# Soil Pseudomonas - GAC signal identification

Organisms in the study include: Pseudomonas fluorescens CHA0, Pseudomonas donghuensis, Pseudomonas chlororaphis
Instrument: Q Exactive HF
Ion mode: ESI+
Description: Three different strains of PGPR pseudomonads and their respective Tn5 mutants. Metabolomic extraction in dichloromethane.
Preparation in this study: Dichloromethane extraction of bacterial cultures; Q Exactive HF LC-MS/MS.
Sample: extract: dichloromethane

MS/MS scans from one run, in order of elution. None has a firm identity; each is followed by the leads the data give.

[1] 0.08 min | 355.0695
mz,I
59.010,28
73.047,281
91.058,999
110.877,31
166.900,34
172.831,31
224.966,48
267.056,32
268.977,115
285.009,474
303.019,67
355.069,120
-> Reads as siloxane background ion.

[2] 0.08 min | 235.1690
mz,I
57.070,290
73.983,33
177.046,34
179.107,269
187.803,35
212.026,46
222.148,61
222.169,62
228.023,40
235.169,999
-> Tentatively 3,5-Ditert-butyl-4-hydroxybenzaldehyde, CC(C)(C)c1cc(C=O)cc(C(C)(C)C)c1O or a related isomer (C15H22O2, [M+H]+).
Annotated peaks: m/z 235.169 C15H23O2+ (precursor); m/z 179.107 C11H15O2+ (loss of C4H8); m/z 57.070 C4H9+ (loss of C11H14O2)
Structure candidates for C15H22O2 [M+H]+, most likely first: 0.49 3,5-Ditert-butyl-4-hydroxybenzaldehyde, CC(C)(C)c1cc(C=O)cc(C(C)(C)C)c1O; 0.06 3,5-Di-tert-butylsalicylaldehyde, CC(C)(C)c1cc(C=O)c(O)c(C(C)(C)C)c1; 0.45 something else

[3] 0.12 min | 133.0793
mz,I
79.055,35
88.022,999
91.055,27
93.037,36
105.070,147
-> Tentatively Tetramethylthiourea, CN(C)C(=S)N(C)C (C5H12N2S, [M+H]+). Likely class: Thioureas.
Annotated peaks: m/z 88.022 C3H6NS+ (loss of C2H7N)
Structure candidates for C5H12N2S [M+H]+, most likely first: 0.54 Tetramethylthiourea, CN(C)C(=S)N(C)C; 0.46 something else

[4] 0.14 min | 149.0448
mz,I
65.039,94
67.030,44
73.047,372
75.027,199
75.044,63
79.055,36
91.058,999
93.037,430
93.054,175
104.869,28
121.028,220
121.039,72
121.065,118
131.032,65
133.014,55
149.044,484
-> Fragments with one fitting formula: 93.054 C3H9O3+, 75.044 C3H7O2+. Formula: undetermined. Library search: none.

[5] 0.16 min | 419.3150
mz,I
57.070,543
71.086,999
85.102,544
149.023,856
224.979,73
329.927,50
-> C26H43O4+; most likely C26H42O4 as [M+H]+. No structure assigned. Likely class: Benzene and substituted derivatives.
Annotated peaks: m/z 149.023 C8H5O3+; m/z 85.102 C6H13+; m/z 71.086 C5H11+; m/z 57.070 C4H9+
Structure candidates for C26H42O4 [M+H]+, most likely first: 0.30 Diisononyl phthalate, CC(C)CCCCCCOC(=O)c1ccccc1C(=O)OCCCCCCC(C)C; 0.05 Bis(3,5,5-trimethylhexyl) phthalate, CC(CCOC(=O)c1ccccc1C(=O)OCCC(C)CC(C)(C)C)CC(C)(C)C; 0.03 bis(2,4-dimethylheptyl) benzene-1,2-dicarboxylate, CCCC(C)CC(C)COC(=O)c1ccccc1C(=O)OCC(C)CC(C)CCC; 0.62 something else

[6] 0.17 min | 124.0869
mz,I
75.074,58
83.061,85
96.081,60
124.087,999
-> Composition C6H10N3+; not identified further.

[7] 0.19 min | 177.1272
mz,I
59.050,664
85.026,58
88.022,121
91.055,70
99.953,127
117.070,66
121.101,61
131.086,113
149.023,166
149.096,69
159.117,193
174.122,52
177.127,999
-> C12H17O+; most likely C12H16O as [M+H]+. No structure assigned.
Annotated peaks: m/z 177.127 C12H17O+ (precursor); m/z 159.117 C12H15+ (loss of H2O); m/z 149.096 C10H13O+ (loss of C2H4); m/z 131.086 C10H11+ (loss of C2H6O); m/z 121.101 C9H13+ (loss of C3H4O); m/z 117.070 C9H9+ (loss of C3H8O); m/z 91.055 C7H7+ (loss of C5H10O); m/z 59.050 C3H7O+ (loss of C9H10)

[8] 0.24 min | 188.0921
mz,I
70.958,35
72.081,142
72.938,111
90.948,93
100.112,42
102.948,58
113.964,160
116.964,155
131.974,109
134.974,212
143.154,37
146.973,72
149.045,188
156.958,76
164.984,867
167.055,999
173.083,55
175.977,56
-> Reads as siloxane background ion. This scan alone may not settle the call.

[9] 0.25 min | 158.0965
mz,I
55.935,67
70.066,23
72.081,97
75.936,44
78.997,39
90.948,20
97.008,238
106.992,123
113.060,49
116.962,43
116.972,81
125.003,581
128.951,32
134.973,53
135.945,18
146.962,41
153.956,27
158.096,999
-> Formula: undetermined. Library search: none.

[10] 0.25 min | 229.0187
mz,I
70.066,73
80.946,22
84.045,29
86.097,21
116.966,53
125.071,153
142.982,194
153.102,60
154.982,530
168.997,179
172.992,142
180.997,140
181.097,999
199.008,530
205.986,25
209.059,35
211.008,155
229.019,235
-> Precursor loses H2O to 211.008, CH2O to 199.008, C2H4O2 to 168.997. Formula: undetermined. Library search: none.

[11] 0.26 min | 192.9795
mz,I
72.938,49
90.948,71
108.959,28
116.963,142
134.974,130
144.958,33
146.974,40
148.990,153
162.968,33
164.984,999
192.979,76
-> Reads as inorganic or metal-containing ion.

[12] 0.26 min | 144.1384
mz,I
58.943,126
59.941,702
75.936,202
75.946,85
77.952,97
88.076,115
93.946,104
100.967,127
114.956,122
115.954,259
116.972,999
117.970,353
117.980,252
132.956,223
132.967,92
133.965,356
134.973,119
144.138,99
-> Composition C8H18NO+; not identified further. This scan alone may not settle the call. Some main peaks are unassigned, so the spectrum may be mixed.

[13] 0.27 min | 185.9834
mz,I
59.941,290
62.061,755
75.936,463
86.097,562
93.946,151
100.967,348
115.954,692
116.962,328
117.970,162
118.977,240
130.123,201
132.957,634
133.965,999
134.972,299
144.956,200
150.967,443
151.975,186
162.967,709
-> Reads as inorganic or metal-containing ion.

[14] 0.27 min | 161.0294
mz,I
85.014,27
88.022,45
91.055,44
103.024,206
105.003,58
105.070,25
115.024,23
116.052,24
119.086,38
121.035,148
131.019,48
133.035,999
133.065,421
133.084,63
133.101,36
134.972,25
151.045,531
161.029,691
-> Precursor loses CO to 133.035. Formula: undetermined. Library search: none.

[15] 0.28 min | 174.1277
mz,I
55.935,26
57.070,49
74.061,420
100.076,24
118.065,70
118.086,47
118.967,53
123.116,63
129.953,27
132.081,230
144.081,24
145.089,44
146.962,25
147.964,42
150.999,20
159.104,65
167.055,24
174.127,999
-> Composition C12H16N+; not identified further.

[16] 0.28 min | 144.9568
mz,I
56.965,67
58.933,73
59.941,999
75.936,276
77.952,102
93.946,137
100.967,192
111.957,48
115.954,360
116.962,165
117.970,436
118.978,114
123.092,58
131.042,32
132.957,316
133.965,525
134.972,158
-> Reads as inorganic or metal-containing ion.

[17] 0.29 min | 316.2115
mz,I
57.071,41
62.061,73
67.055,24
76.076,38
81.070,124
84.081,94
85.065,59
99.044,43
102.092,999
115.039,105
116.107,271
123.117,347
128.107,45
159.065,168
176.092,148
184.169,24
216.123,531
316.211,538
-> Tentatively COC(=O)CCC(=O)OCCN1C(C)(C)CC(O)CC1(C)C or a related isomer (C16H29NO5, [M+H]+).
Annotated peaks: m/z 316.211 C16H30NO5+ (precursor); m/z 216.123 C10H18NO4+ (loss of C6H12O); m/z 176.092 C7H14NO4+ (loss of C9H16O); m/z 159.065 C7H11O4+ (loss of C9H19NO); m/z 128.107 C7H14NO+ (loss of C9H16O4); m/z 123.117 C9H15+ (loss of C7H15NO5); m/z 116.107 C6H14NO+; m/z 115.039 C5H7O3+; m/z 102.092 C5H12NO+; m/z 99.044 C5H7O2+; m/z 85.065 C5H9O+; m/z 84.081 C5H10N+; m/z 81.070 C6H9+; m/z 62.061 C2H8NO+; m/z 57.071 C4H9+
Structure candidates for C16H29NO5 [M+H]+, most likely first: 0.32 COC(=O)CCC(=O)OCCN1C(C)(C)CC(O)CC1(C)C; 0.06 C=C(CC(=O)OC)OOCCN1C(C)(C)CC(O)CC1(C)C; 0.05 COC(=O)CCC(=O)OCCN1C(C)(C)CCC(O)C1(C)C; 0.03 COC(=O)CCC(=O)OC1CC(C)(C)N(CCO)C(C)(C)C1 (in silico); 0.54 something else

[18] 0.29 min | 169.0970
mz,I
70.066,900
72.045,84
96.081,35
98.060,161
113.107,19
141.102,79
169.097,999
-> [M+H]+ of C8H12N2O2, probably Cyclo(-Ala-Pro), CC1N=C(O)C2CCCN2C1=O. Likely class: Carboxylic acids and derivatives.
Annotated peaks: m/z 169.097 C8H13N2O2+ (precursor); m/z 141.102 C7H13N2O+ (loss of CO); m/z 98.060 C5H8NO+ (loss of C3H5NO); m/z 72.045 C3H6NO+ (loss of C5H7NO); m/z 70.066 C4H8N+ pyrrolinium (proline/pyrrolidine immonium)
Structure candidates for C8H12N2O2 [M+H]+, most likely first: 0.71 Cyclo(-Ala-Pro), CC1N=C(O)C2CCCN2C1=O; 0.29 something else

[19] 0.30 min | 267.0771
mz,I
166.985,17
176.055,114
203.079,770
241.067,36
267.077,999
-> C10H16N2NaO3S+; most likely C10H16N2O3S as [M+Na]+. No structure assigned. This scan alone may not settle the call.
Annotated peaks: m/z 267.077 C10H16N2NaO3S+ (precursor); m/z 203.079 C9H12N2NaO2+ (loss of CH4OS); m/z 176.055 C7H9N2NaO2+•

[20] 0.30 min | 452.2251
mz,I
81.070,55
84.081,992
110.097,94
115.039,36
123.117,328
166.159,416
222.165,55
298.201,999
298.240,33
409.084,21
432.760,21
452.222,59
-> Tentatively COC(=O)CCC(=O)OCCN1C(C)(C)CC(OC(=O)CCC(=O)OC)CC1(C)C or a related isomer (C21H35NO8, [M+Na]+).
Annotated peaks: m/z 452.222 C21H35NNaO8+ (precursor); m/z 298.201 C16H28NO4+ (loss of C5H7NaO4); m/z 166.159 C11H20N+; m/z 123.117 C9H15+; m/z 110.097 C7H12N+; m/z 84.081 C5H10N+; m/z 81.070 C6H9+
Structure candidates for C21H35NO8 [M+Na]+, most likely first: 0.32 COC(=O)CCC(=O)OCCN1C(C)(C)CC(OC(=O)CCC(=O)OC)CC1(C)C; 0.68 something else

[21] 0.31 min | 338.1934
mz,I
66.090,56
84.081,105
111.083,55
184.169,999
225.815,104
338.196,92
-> C16H29NNaO5+; most likely C16H29NO5 as [M+Na]+. No structure assigned.
Annotated peaks: m/z 338.196 C16H29NNaO5+ (precursor); m/z 184.169 C11H22NO+ (loss of C5H7NaO4); m/z 84.081 C5H10N+
Structure candidates for C16H29NO5 [M+Na]+, most likely first: 0.47 COC(=O)CCC(=O)OCCN1C(C)(C)CC(O)CC1(C)C; 0.53 something else

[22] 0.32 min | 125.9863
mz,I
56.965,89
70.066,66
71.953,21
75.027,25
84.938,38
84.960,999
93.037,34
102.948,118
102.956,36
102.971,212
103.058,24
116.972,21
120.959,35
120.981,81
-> Reads as inorganic or metal-containing ion.

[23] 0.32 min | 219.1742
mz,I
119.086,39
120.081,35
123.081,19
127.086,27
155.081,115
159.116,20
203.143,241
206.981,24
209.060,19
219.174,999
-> Fragments with one fitting formula: 123.081 C8H11O+, 119.086 C9H11+. Formula: undetermined. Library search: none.

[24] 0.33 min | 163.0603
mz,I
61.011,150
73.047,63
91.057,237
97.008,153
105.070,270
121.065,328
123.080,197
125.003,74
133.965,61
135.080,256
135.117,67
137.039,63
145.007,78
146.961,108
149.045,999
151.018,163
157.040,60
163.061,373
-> Reads as aluminium adduct ion (AlC5H14NOS+).

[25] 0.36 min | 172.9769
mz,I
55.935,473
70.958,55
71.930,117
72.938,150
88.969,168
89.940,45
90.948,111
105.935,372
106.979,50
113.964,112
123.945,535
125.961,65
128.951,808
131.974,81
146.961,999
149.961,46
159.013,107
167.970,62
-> Reads as inorganic or metal-containing ion.
